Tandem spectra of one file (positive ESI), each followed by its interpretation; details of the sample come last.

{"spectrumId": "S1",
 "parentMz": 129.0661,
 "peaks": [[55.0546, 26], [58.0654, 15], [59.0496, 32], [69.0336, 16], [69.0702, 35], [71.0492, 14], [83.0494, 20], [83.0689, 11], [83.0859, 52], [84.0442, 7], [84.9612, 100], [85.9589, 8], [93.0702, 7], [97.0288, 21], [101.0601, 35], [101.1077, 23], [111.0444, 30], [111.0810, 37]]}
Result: Ion formula C5H9N2O2+; adduct and structure open. Retention time: 6.9 min.

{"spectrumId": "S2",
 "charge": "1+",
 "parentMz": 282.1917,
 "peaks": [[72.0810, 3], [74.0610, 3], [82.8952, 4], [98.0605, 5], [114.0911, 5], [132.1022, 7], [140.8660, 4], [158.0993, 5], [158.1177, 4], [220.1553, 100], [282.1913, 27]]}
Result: Tentatively 2-[2-[bis[2-(2-hydroxyethoxy)ethyl]amino]ethoxy]ethanol, OCCOCCN(CCOCCO)CCOCCO (C12H27NO6, [M+H]+). Retention time: 6.9 min.
Candidates for C12H27NO6 [M+H]+, with the chance of each: 2-[2-[bis[2-(2-hydroxyethoxy)ethyl]amino]ethoxy]ethanol, OCCOCCN(CCOCCO)CCOCCO: 0.59 | 1-[1-[bis[1-(1-hydroxyethoxy)ethyl]amino]ethoxy]ethanol, CC(O)OC(C)N(C(C)OC(C)O)C(C)OC(C)O: 0.06 | not listed: 0.35
Peak assignments: 98.0605 = C5H8NO+ (loss of C7H20O5) | 114.0911 = C6H12NO+ (loss of C6H16O5) | 132.1022 = C6H14NO2+ (loss of C6H14O4) | 220.1553 = C10H22NO4+ (loss of C2H6O2) | 282.1913 = C12H28NO6+ precursor

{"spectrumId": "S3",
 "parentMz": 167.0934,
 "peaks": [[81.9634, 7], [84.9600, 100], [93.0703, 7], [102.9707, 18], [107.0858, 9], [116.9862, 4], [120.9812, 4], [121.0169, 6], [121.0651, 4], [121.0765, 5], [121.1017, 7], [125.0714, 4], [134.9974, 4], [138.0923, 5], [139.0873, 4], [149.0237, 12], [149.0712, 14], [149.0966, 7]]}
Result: Best ion formula, uncertain: C7H11N4O+. This scan alone may not settle the call. Some main peaks are unassigned, so the spectrum may be mixed. Retention time: 7.0 min.

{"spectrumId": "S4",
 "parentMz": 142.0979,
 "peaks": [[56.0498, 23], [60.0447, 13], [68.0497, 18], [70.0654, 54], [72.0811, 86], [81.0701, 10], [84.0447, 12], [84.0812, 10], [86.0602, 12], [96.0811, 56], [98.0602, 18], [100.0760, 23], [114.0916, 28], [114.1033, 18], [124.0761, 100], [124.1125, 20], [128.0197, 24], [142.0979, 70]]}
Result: C6H12N3O+; most likely C6H11N3O as [M+H]+. No structure assigned. Retention time: 6.5 min.
Peak assignments: 56.0498 = C3H6N+ (loss of C3H6N2O) | 60.0447 = C2H6NO+ (loss of C4H6N2) | 68.0497 = C4H6N+ (loss of C2H6N2O) | 70.0654 = C4H8N+ (loss of C2H4N2O) | 72.0811 = C4H10N+ (loss of C2H2N2O) | 84.0447 = C4H6NO+ (loss of C2H6N2) | 84.0812 = C5H10N+ (loss of CH2N2O) | 86.0602 = C4H8NO+ (loss of C2H4N2) | 98.0602 = C5H8NO+ (loss of CH4N2) | 100.0760 = C5H10NO+ (loss of CH2N2) | 114.1033 = C5H12N3+ (loss of CO) | 142.0979 = C6H12N3O+ precursor

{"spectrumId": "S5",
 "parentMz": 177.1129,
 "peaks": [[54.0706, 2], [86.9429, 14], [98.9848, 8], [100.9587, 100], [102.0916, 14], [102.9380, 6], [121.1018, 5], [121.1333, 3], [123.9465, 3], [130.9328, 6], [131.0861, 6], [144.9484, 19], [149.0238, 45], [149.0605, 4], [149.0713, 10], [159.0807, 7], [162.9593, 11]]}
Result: Low-mass fragments fit 102.0916 C5H12NO+. Retention time: 6.4 min.

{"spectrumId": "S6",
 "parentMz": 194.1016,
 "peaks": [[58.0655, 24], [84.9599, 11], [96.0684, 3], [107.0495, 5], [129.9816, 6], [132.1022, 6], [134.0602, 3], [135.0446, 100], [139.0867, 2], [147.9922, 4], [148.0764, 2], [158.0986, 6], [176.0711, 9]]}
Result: Low-mass fragments fit 132.1022 C6H14NO2+, 58.0655 C3H8N+. Retention time: 6.6 min.

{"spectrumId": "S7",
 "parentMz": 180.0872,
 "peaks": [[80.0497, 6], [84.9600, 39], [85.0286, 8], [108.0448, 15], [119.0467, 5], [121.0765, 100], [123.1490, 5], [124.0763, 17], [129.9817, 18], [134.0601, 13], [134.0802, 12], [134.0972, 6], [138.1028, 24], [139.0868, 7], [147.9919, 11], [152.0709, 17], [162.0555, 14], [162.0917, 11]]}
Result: Unknown. Retention time: 6.4 min.

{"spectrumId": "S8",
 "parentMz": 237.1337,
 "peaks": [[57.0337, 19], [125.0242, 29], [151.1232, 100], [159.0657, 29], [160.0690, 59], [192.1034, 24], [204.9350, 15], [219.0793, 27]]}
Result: Best ion formula, uncertain: C10H21O6+. This scan alone may not settle the call. Retention time: 6.4 min.

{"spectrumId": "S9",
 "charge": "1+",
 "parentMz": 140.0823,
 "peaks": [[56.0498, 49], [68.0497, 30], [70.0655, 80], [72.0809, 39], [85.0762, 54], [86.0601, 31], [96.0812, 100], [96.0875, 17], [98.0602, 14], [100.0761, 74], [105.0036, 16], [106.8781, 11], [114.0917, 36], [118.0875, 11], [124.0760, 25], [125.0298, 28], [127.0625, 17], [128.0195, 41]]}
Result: Ion formula C6H10N3O+; adduct and structure open. Retention time: 6.8 min.
Peak assignments: 56.0498 = C3H6N+ (loss of C3H4N2O) | 68.0497 = C4H6N+ (loss of C2H4N2O) | 70.0655 = C4H8N+ (loss of C2H2N2O) | 72.0809 = C4H10N+ (loss of C2N2O) | 85.0762 = C4H9N2+ (loss of C2HNO) | 86.0601 = C4H8NO+ (loss of C2H2N2) | 98.0602 = C5H8NO+ (loss of CH2N2) | 100.0761 = C5H10NO+ (loss of CN2)

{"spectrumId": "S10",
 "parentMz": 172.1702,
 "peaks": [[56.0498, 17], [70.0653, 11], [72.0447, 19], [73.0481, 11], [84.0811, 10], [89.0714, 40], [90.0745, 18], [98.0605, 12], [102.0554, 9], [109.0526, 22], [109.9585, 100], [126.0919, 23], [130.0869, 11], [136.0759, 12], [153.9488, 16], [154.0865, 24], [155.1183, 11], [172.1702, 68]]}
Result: Best ion formula, uncertain: C10H22NO+. Some main peaks are unassigned, so the spectrum may be mixed. Retention time: 6.4 min.

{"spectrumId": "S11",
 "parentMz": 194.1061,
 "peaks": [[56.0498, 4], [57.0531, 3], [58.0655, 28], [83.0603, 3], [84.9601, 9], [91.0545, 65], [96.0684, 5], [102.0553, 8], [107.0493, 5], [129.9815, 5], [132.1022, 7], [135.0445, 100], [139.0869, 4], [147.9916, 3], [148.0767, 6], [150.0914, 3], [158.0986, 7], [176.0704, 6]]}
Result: Low-mass fragments fit 58.0655 C3H8N+. Retention time: 7.1 min.

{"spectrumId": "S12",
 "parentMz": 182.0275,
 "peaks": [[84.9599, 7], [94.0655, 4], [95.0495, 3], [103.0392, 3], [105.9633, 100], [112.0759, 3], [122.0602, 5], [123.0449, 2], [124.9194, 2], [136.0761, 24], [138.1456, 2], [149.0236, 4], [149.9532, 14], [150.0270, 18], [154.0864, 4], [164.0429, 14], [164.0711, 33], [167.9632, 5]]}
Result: Reads as calcium adduct ion (CaC2H12N3O2S+). Retention time: 7.1 min.

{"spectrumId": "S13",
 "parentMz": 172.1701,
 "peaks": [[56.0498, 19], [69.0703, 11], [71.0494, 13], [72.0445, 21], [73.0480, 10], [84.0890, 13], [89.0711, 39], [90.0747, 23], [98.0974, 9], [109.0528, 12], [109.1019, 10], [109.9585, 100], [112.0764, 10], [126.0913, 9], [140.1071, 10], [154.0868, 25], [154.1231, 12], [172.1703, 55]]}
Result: Best ion formula, uncertain: C10H22NO+. Retention time: 7.0 min.

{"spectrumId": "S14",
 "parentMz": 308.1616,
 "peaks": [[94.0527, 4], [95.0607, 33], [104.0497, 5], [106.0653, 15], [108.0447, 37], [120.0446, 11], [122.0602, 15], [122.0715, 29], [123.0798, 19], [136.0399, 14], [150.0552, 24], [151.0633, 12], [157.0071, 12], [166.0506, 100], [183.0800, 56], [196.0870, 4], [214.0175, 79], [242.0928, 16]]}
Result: Low-mass fragments fit 150.0552 C8H8NO2+, 122.0715 C6H8N3+, 122.0602 C7H8NO+, 108.0447 C6H6NO+, 106.0653 C7H8N+, 104.0497 C7H6N+, 95.0607 C5H7N2+. Retention time: 6.9 min.

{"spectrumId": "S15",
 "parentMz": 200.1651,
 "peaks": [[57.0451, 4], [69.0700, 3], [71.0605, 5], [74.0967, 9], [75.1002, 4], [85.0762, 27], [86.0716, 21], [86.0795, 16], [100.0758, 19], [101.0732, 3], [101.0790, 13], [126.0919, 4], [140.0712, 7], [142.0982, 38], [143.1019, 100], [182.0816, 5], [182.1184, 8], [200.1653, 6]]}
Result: Best ion formula, uncertain: C11H22NO2+. This spectrum alone may not be enough to confirm it. Some main peaks are unassigned, so the spectrum may be mixed. Retention time: 6.9 min.

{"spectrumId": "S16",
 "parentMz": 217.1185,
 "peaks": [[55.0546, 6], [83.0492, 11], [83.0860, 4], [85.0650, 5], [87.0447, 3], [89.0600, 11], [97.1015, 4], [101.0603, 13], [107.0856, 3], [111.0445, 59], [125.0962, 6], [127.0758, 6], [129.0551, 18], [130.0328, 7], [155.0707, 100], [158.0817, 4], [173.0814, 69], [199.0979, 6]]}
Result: Best ion formula, uncertain: C9H17N2O4+. This scan alone may not settle the call. Retention time: 7.0 min.
Peak assignments: 55.0546 = C4H7+ (loss of C5H10N2O4) | 83.0492 = C5H7O+ (loss of C4H10N2O3) | 85.0650 = C5H9O+ (loss of C4H8N2O3) | 89.0600 = C4H9O2+ (loss of C5H8N2O2) | 97.1015 = C7H13+ (loss of C2H4N2O4) | 101.0603 = C5H9O2+ (loss of C4H8N2O2) | 111.0445 = C6H7O2+ (loss of C3H10N2O2) | 125.0962 = C8H13O+ (loss of CH4N2O3) | 127.0758 = C7H11O2+ (loss of C2H6N2O2) | 129.0551 = C6H9O3+ (loss of C3H8N2O) | 155.0707 = C8H11O3+ (loss of CH6N2O) | 173.0814 = C8H13O4+ (loss of CH4N2)

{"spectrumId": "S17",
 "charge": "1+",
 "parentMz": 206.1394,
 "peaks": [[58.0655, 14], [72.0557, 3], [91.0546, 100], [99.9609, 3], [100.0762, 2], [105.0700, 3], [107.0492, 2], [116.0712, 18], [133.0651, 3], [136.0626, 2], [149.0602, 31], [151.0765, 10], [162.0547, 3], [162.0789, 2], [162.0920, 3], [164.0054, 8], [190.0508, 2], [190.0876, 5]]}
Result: Best ion formula, uncertain: C9H20NO4+. Retention time: 6.3 min.
Peak assignments: 58.0655 = C3H8N+ (loss of C6H12O4) | 91.0546 = C7H7+ (loss of C2H13NO4) | 116.0712 = C5H10NO2+ (loss of C4H10O2)

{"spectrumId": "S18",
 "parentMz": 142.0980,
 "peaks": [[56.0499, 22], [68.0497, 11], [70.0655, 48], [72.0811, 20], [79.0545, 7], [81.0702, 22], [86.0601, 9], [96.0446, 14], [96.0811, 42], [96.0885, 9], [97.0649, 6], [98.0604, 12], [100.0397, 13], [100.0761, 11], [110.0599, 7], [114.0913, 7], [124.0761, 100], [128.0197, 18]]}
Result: Best ion formula, uncertain: C6H12N3O+. May be an in-source fragment. Retention time: 7.1 min.

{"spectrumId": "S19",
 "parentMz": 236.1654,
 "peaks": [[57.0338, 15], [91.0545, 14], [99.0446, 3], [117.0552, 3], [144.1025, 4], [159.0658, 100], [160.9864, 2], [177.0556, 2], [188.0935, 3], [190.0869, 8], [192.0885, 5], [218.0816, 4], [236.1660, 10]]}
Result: Best ion formula, uncertain: C14H22NO2+. Some main peaks are unassigned, so the spectrum may be mixed. Retention time: 6.8 min.

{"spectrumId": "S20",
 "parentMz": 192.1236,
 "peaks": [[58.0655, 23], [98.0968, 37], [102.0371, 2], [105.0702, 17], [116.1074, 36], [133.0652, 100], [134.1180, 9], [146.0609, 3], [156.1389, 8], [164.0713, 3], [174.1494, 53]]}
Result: Best ion formula, uncertain: C8H18NO4+. This spectrum alone may not be enough to confirm it. Retention time: 7.0 min.

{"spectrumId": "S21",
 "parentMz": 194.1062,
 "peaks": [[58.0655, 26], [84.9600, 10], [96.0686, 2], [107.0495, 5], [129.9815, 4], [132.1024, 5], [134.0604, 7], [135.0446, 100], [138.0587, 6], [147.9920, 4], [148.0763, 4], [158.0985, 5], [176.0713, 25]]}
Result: Low-mass fragments fit 58.0655 C3H8N+. Retention time: 6.5 min.

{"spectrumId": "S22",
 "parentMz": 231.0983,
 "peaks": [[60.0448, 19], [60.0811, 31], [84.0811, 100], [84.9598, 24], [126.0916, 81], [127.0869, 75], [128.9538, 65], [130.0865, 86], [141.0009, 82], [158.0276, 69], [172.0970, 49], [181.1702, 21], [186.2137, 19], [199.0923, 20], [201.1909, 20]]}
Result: Ion formula C9H15N2O5+; adduct and structure open. This scan alone may not settle the call. Retention time: 6.5 min.
Peak assignments: 60.0448 = C2H6NO+ (loss of C7H9NO4) | 60.0811 = C3H10N+ (loss of C6H5NO5) | 84.0811 = C5H10N+ (loss of C4H5NO5) | 126.0916 = C7H12NO+ (loss of C2H3NO4) | 127.0869 = C6H11N2O+ (loss of C3H4O4) | 130.0865 = C6H12NO2+ (loss of C3H3NO3) | 172.0970 = C8H14NO3+ (loss of CHNO2)

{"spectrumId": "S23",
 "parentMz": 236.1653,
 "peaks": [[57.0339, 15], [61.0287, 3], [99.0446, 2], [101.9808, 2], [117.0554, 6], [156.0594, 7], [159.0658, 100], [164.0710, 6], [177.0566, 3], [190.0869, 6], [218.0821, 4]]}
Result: Low-mass fragments fit 57.0339 C3H5O+. Retention time: 6.3 min.

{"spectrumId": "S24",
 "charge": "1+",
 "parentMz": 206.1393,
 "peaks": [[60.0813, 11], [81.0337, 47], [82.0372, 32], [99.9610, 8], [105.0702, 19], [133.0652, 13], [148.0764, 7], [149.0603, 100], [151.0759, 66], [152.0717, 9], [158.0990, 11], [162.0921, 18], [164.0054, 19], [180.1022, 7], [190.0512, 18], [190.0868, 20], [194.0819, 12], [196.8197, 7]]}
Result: Losses from the precursor: C6H10O4 to 60.0813. Low-mass fragments fit 60.0813 C3H10N+. Retention time: 7.0 min.

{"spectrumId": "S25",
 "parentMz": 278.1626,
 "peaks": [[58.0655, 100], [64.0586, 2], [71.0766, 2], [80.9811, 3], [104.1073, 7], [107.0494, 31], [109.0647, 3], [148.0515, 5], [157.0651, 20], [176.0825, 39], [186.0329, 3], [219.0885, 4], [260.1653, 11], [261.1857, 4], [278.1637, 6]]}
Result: Low-mass fragments fit 104.1073 C5H14NO+, 58.0655 C3H8N+. Retention time: 6.9 min.

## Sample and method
MS platform: Q Exactive
Preparation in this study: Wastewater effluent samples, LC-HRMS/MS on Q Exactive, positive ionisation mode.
Material: wastewater effluent
Method: positive mode LC-MS/MS Q Exactive
Project: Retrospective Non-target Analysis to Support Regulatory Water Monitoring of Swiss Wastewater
